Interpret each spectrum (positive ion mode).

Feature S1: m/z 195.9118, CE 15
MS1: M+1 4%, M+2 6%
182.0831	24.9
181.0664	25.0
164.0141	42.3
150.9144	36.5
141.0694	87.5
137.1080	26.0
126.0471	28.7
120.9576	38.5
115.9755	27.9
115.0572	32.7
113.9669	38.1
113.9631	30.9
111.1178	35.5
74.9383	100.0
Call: Unknown. Eluted at 2.4 min.

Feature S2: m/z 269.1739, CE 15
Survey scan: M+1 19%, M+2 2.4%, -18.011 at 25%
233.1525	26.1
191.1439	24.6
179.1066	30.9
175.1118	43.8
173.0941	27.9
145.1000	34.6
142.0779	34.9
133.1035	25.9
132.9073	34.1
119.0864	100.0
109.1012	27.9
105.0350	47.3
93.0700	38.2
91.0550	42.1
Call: Ion formula probably C15H25O4+. Eluted at 2.5 min.
Peak formulas, by exact mass: 91.0550: C7H7+; 93.0700: C7H9+; 109.1012: C8H13+; 119.0864: C9H11+; 142.0779: C11H10+•; 175.1118: C12H15O+ (C3H10O3 lost); 179.1066: C11H15O2+ (C4H10O2 lost); 191.1439: C13H19O+ (C2H6O3 lost); 233.1525: C15H21O2+ (2 H2O lost)

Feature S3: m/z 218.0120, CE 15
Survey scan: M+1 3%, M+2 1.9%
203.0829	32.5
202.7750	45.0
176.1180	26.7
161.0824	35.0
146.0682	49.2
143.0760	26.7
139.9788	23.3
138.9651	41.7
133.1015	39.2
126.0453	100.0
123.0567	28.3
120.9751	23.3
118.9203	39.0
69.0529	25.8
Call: Not annotated. Eluted at 2.6 min.

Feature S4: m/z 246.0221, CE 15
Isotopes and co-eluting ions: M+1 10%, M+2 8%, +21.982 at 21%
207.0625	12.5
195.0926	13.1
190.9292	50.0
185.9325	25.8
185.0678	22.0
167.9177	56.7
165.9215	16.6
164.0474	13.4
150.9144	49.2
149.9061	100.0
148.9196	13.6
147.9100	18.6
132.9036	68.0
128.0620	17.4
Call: No annotation. Eluted at 2.6 min.

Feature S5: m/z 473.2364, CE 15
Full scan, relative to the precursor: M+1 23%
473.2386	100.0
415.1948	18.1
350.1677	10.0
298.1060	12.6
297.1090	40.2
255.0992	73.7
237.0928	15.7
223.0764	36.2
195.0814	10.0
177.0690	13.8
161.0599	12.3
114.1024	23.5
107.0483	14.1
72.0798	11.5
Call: Not annotated. Eluted at 2.9 min.

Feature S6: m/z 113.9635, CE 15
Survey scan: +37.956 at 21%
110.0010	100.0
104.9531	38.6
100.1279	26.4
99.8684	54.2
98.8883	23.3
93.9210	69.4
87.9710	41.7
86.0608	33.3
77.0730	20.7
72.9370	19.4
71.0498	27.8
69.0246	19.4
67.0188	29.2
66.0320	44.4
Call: No annotation. Eluted at 5.6 min.

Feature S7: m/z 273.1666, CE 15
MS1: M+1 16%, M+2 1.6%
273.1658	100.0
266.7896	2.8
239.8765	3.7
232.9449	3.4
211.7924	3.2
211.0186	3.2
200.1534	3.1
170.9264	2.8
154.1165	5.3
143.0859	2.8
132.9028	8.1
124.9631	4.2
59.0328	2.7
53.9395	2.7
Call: Unknown. Eluted at 6.0 min.

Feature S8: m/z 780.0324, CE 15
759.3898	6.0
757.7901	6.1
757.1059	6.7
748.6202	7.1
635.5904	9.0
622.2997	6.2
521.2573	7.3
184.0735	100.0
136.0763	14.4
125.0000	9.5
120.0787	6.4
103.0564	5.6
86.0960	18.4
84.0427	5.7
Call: No annotation. The spectrum may be mixed. Eluted at 6.2 min.

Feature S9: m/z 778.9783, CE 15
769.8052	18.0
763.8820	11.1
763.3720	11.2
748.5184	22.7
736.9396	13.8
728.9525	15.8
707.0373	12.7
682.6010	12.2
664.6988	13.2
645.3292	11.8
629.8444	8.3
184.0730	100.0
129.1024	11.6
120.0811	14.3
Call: Unassigned. The spectrum may be mixed. Eluted at 6.3 min.

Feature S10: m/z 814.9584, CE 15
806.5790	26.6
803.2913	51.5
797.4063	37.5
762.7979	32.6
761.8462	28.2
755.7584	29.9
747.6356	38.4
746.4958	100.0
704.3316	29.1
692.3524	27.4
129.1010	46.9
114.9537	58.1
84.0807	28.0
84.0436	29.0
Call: Unassigned. The spectrum may be mixed. Eluted at 6.3 min.

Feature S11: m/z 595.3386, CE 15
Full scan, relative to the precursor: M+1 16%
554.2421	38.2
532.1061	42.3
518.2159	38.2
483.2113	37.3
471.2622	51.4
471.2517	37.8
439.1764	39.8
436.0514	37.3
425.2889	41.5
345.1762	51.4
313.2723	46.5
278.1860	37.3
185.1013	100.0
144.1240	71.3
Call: Unknown. Eluted at 6.4 min.

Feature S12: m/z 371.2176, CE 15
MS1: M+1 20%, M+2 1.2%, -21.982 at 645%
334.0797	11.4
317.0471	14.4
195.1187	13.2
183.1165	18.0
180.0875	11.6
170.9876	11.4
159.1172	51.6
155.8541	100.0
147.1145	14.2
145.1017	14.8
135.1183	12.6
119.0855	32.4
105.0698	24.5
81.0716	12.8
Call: Composition C21H32NaO4+; not identified further. Another ion of the same compound would help confirm this. Eluted at 6.6 min.

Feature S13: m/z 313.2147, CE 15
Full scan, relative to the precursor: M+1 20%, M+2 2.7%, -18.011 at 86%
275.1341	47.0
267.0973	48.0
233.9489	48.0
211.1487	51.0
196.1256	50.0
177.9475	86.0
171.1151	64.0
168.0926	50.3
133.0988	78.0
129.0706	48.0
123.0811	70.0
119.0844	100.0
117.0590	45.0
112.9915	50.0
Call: Ion formula probably C21H29O2+. Possibly formed in the source. Much of the strong signal is not assigned to this ion. Eluted at 6.6 min.

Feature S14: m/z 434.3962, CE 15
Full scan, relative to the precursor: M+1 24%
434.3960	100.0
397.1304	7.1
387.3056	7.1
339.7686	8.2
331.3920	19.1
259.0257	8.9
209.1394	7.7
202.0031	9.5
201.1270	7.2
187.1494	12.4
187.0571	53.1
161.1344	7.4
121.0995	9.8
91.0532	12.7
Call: Unassigned. Eluted at 6.8 min.

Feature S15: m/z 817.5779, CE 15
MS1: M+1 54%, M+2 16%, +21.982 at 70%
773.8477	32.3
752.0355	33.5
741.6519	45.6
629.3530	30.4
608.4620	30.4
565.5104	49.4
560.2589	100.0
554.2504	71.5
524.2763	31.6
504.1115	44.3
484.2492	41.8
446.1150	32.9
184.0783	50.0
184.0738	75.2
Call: Unknown. Eluted at 7.4 min.

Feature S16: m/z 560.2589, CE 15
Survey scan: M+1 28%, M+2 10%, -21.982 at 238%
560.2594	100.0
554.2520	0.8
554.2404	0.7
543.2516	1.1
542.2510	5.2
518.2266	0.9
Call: Mass differences fit H2O to 542.2510. Ranked ion formulas (unconfirmed): C31H39NNaO7+ (score 0.23, explains 54%). Eluted at 7.5 min.

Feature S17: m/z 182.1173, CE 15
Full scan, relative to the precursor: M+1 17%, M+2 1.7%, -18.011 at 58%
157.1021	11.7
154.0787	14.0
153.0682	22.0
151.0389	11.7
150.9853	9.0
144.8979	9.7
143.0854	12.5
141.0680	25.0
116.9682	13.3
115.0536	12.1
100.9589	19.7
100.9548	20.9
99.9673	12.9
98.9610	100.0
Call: Unassigned. Eluted at 7.7 min.

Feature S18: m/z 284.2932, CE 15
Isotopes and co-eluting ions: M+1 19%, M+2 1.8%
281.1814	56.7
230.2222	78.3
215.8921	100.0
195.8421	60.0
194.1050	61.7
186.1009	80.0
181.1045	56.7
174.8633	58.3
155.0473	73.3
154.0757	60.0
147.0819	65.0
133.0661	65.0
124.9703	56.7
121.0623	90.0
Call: Ion formula probably C18H38NO+. Much of the strong signal is not assigned to this ion. Eluted at 8.0 min.

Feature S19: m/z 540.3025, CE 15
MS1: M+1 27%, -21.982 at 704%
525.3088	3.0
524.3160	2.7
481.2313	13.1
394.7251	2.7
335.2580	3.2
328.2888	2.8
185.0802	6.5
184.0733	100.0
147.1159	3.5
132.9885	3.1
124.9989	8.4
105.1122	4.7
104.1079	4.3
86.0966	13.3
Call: Ion formula probably C26H48NNaO7P+. Likely class: Glycerophospholipids. Eluted at 8.3 min.
Peak formulas, by exact mass: 86.0966: C5H12N+; 104.1079: C5H14NO+; 185.0802: C9H13O4+; 481.2313: C23H39NaO7P+ (C3H9N lost)

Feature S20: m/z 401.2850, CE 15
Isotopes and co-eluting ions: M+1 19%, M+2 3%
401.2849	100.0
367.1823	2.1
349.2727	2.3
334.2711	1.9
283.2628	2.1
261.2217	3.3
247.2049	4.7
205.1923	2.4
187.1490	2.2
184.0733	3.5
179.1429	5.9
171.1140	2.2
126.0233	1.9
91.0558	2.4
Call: Not annotated. Eluted at 8.8 min.

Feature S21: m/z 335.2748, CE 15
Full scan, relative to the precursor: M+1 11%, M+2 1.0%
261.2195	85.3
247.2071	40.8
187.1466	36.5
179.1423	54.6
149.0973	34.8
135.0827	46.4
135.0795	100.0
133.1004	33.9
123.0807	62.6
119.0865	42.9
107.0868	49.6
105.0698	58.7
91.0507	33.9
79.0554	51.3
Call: No confident match or formula. Eluted at 9.0 min.

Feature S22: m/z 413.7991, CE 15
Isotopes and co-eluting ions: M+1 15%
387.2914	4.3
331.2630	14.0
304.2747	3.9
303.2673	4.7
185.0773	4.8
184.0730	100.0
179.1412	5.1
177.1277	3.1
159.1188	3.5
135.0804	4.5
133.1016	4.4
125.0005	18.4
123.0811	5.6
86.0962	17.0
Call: Not annotated. Eluted at 9.0 min.

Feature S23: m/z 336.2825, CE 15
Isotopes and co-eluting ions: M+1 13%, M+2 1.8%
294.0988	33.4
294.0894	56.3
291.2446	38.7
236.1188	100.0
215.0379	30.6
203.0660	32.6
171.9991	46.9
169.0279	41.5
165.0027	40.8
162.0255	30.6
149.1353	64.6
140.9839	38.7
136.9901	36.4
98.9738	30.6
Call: No annotation. Eluted at 9.2 min.

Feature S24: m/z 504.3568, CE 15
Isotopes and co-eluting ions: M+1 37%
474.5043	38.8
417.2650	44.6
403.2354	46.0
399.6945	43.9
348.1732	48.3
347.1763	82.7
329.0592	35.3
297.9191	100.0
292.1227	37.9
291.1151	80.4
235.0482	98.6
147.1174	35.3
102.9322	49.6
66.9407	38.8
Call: Unassigned. Eluted at 10.9 min.

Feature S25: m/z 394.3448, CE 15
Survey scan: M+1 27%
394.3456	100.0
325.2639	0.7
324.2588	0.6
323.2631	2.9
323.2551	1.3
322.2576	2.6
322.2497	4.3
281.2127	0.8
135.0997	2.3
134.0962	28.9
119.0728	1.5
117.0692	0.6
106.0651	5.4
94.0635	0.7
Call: [M+H]+ of C28H43N; a weak lead is DODPA, CC(C)(C)CC(C)(C)c1ccc(Nc2ccc(C(C)(C)CC(C)(C)C)cc2)cc1 or something close to it. This spectrum alone may not be enough to confirm it. Eluted at 11.8 min.
Peak formulas, by exact mass: 106.0651: C7H8N+; 134.0962: C9H12N+; 394.3456: C28H44N+ precursor
Ranked candidates for C28H43N [M+H]+: DODPA, CC(C)(C)CC(C)(C)c1ccc(Nc2ccc(C(C)(C)CC(C)(C)C)cc2)cc1 (0.36); other (0.64)

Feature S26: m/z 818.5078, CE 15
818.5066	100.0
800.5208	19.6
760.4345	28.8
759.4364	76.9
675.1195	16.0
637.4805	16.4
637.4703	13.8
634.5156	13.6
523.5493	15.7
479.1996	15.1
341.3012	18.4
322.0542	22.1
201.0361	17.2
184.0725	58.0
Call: Mass differences fit C3H9N to 759.4364. The spectrum may be mixed. Eluted at 12.0 min.

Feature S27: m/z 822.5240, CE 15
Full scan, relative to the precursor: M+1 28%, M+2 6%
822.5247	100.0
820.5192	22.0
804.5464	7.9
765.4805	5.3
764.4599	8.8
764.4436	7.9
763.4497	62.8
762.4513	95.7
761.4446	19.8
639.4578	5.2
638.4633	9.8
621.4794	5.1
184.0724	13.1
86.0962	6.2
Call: Ion formula probably C45H77NO10P+. This spectrum alone may not be enough to confirm it. Eluted at 13.3 min.

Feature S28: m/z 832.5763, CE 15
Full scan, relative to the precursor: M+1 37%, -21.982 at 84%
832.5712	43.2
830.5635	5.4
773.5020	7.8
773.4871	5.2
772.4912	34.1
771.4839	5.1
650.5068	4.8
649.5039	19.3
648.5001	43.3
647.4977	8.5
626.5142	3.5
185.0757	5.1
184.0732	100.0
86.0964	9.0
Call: C48H83NO8P+; most likely C48H82NO8P as [M+H]+. No structure assigned. Likely class: Glycerophospholipids. This scan alone may not settle the call. Eluted at 13.3 min.
Peak formulas, by exact mass: 86.0964: C5H12N+; 184.0732: C5H15NO4P+; 647.4977: C36H72O7P+

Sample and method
Instrument: Waters SYNAPT G2-S
